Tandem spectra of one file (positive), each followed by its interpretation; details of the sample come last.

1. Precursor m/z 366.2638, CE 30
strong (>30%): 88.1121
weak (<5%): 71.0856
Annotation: Composition C21H36NO4+; not identified further. tR 12.7 min.
Peak formulas, by exact mass: 88.1121 = C5H14N+

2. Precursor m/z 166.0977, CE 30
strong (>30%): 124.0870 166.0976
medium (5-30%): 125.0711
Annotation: Likely formula C8H11N3O ([M+H]+, ion C8H12N3O+). Class: Organonitrogen compounds. A better scan would help confirm this. tR 13.0 min.
Peak formulas, by exact mass: 124.0870 = C6H10N3+ (C2H2O lost) | 125.0711 = C6H9N2O+ (C2H3N lost) | 166.0976 = C8H12N3O+ precursor

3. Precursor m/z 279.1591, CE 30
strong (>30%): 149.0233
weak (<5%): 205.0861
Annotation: Tentatively Dibutyl phthalate, CCCCOC(=O)c1ccccc1C(=O)OCCCC or a related isomer (C16H22O4, [M+H]+). Class: Benzene and substituted derivatives. tR 12.6 min.
Ranked candidates for C16H22O4 [M+H]+: Dibutyl phthalate, CCCCOC(=O)c1ccccc1C(=O)OCCCC, p=0.44 | Diisobutyl phthalate, CC(C)COC(=O)c1ccccc1C(=O)OCC(C)C, p=0.06 | Octyl hydrogen phthalate, CCCCCCCCOC(=O)c1ccccc1C(=O)O, p=0.05 | something else, p=0.45
Peak formulas, by exact mass: 149.0233 = C8H5O3+

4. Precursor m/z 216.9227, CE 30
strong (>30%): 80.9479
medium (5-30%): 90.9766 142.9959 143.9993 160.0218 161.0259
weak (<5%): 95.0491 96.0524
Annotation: Probably not a sample metabolite as such: salt cluster ion, C2O2ClF3Na3+. tR 12.7 min.

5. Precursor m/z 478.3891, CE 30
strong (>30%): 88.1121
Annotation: Ion formula probably C29H52NO4+. tR 12.6 min.
Peak formulas, by exact mass: 88.1121 = C5H14N+

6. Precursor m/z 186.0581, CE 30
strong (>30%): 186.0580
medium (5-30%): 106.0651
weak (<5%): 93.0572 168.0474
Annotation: Ion formula probably C8H12NO2S+. The call may need more than this one scan. tR 12.7 min.
Peak formulas, by exact mass: 93.0572 = C6H7N+• | 106.0651 = C7H8N+ (CH4O2S lost) | 168.0474 = C8H10NOS+ (H2O lost) | 186.0580 = C8H12NO2S+ precursor

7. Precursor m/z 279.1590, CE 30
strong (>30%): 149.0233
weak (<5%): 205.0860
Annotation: Tentatively Dibutyl phthalate, CCCCOC(=O)c1ccccc1C(=O)OCCCC or a related isomer (C16H22O4, [M+H]+). Class: Benzene and substituted derivatives. A better scan would help confirm this. tR 12.7 min.
Ranked candidates for C16H22O4 [M+H]+: Dibutyl phthalate, CCCCOC(=O)c1ccccc1C(=O)OCCCC, p=0.40 | Diisobutyl phthalate, CC(C)COC(=O)c1ccccc1C(=O)OCC(C)C, p=0.06 | Octyl hydrogen phthalate, CCCCCCCCOC(=O)c1ccccc1C(=O)O, p=0.05 | something else, p=0.49
Peak formulas, by exact mass: 149.0233 = C8H5O3+

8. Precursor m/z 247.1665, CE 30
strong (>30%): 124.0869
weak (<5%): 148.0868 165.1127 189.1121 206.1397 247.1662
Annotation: Ion formula probably C12H19N6+. tR 12.7 min.
Peak formulas, by exact mass: 124.0869 = C6H10N3+ | 247.1662 = C12H19N6+ precursor

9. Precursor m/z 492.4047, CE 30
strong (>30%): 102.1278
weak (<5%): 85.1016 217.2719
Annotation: Ion formula probably C30H54NO4+. tR 12.7 min.
Peak formulas, by exact mass: 85.1016 = C6H13+ | 102.1278 = C6H16N+

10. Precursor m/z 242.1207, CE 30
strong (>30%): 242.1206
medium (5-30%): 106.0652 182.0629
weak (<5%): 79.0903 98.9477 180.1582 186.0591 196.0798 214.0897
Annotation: Ion formula probably C12H20NO2S+. The call may need more than this one scan. tR 12.7 min.
Peak formulas, by exact mass: 106.0652 = C7H8N+ | 182.0629 = C9H12NOS+ (C3H8O lost) | 186.0591 = C8H12NO2S+ (C4H8 lost) | 196.0798 = C10H14NOS+ (C2H6O lost) | 214.0897 = C10H16NO2S+ (C2H4 lost) | 242.1206 = C12H20NO2S+ precursor

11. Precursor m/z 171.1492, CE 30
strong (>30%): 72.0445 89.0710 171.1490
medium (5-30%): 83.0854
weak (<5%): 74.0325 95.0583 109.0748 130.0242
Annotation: Likely formula C9H18N2O ([M+H]+, ion C9H19N2O+). tR 12.9 min.
Ranked candidates for C9H18N2O [M+H]+: 3-Cyclohexyl-1,1-dimethylurea, CN(C)C(=O)NC1CCCCC1, p=0.14 | something else, p=0.86
Peak formulas, by exact mass: 72.0445 = C3H6NO+ (C6H13N lost) | 83.0854 = C6H11+ (C3H8N2O lost) | 89.0710 = C3H9N2O+ (C6H10 lost) | 171.1490 = C9H19N2O+ precursor

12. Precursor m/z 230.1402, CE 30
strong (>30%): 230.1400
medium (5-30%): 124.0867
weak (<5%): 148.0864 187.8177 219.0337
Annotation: Composition C12H16N5+; not identified further. Class: Diazines. A better scan would help confirm this. tR 13.0 min.
Peak formulas, by exact mass: 124.0867 = C6H10N3+ | 148.0864 = C8H10N3+ (C4H6N2 lost) | 230.1400 = C12H16N5+ precursor

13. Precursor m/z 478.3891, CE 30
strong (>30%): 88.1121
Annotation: Ion formula probably C29H52NO4+. tR 12.7 min.
Peak formulas, by exact mass: 88.1121 = C5H14N+

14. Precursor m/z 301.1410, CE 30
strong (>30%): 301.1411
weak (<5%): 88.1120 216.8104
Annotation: Composition C16H22NaO4+; not identified further. This ion alone may not settle the call. tR 12.7 min.

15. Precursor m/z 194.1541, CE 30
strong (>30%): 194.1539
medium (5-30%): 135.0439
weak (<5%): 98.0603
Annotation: Composition C12H20NO+; not identified further. A better scan would help confirm this. tR 12.8 min.

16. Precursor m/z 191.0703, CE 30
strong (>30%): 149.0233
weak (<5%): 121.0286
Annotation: Composition C11H11O3+; not identified further. tR 12.7 min.
Ranked candidates for C11H12O4 [M+H-H2O]+: 2-propoxycarbonylbenzoic acid, CCCOC(=O)c1ccccc1C(=O)O, p=0.40 | something else, p=0.60
Peak formulas, by exact mass: 149.0233 = C8H5O3+ (C3H6 lost)

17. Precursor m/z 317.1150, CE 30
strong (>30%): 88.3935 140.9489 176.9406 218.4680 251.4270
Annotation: Composition C16H22KO4+; not identified further. This ion alone may not settle the call. Much of the strong signal is not assigned to this ion. tR 12.8 min.

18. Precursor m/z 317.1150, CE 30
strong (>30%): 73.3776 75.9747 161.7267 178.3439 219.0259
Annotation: Composition C16H22KO4+; not identified further. This ion alone may not settle the call. Much of the strong signal is not assigned to this ion. tR 12.7 min.

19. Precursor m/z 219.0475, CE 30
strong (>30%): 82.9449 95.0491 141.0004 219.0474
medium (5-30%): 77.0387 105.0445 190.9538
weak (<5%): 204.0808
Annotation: [M+H]+ of C12H10O2S, probably Diphenylsulfone, O=S(=O)(c1ccccc1)c1ccccc1. Class: Benzene and substituted derivatives. tR 12.9 min.
Ranked candidates for C12H10O2S [M+H]+: Diphenylsulfone, O=S(=O)(c1ccccc1)c1ccccc1, p=0.70 | something else, p=0.30
Peak formulas, by exact mass: 77.0387 = C6H5+ phenyl | 95.0491 = C6H7O+ | 141.0004 = C6H5O2S+ (*S(=O)(=O)c1ccccc1) | 219.0474 = C12H11O2S+ precursor

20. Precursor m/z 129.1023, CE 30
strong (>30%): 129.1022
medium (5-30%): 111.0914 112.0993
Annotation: Likely formula C6H12N2O ([M+H]+, ion C6H13N2O+). tR 12.9 min.
Ranked candidates for C6H12N2O [M+H]+: N-(3,4,5,6-tetrahydro-2H-azepin-7-yl)hydroxylamine, ONC1=NCCCCC1, p=0.07 | 1-oxido-4-aza-1-azoniabicyclo[2.2.2]octane, [O-][N+]12CCN(CC1)CC2, p=0.07 | something else, p=0.86
Peak formulas, by exact mass: 111.0914 = C6H11N2+ (H2O lost) | 129.1022 = C6H13N2O+ precursor

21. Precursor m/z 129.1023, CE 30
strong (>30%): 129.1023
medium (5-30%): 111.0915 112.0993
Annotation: Likely formula C6H12N2O ([M+H]+, ion C6H13N2O+). tR 12.8 min.
Peak formulas, by exact mass: 111.0915 = C6H11N2+ (H2O lost) | 129.1023 = C6H13N2O+ precursor

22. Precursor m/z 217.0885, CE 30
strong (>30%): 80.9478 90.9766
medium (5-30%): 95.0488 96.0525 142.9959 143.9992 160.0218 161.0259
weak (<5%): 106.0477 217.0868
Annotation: Low-mass fragments fit 95.0488 C6H7O+. The spectrum may be mixed. tR 12.8 min.

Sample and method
Sample origin: Homo sapiens
Instrument: Thermo Q Exactive HF hybrid Orbitrap
Study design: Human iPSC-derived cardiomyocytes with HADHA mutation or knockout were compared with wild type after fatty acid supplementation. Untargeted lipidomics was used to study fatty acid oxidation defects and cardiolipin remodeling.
This injection: time: 12 days; genotype: HADHA mutant; method: reversed phase C18, positive mode; mass range: lowmz; treatment: fatty acid supplementation; material: iPSC-derived cardiomyocytes
Data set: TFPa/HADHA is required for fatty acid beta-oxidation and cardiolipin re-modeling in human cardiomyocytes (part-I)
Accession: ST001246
